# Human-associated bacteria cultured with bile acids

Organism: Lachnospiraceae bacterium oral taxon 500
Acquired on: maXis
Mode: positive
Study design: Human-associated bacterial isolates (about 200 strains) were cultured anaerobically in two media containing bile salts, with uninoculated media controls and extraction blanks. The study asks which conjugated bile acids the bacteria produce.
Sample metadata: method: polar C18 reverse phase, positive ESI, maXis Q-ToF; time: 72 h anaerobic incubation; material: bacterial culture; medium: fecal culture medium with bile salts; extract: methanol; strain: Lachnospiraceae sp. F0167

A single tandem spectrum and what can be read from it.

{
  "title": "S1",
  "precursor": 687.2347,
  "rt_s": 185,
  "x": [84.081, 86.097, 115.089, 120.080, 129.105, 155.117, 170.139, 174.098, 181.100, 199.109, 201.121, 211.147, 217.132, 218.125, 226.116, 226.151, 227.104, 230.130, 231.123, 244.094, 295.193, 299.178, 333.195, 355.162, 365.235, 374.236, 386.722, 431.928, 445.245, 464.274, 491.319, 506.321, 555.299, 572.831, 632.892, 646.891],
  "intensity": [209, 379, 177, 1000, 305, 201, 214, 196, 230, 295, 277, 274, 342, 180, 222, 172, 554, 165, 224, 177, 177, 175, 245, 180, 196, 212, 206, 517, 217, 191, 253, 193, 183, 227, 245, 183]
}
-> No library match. No confident formula. By mass alone: 86.097 C5H12N+, 84.081 C5H10N+.
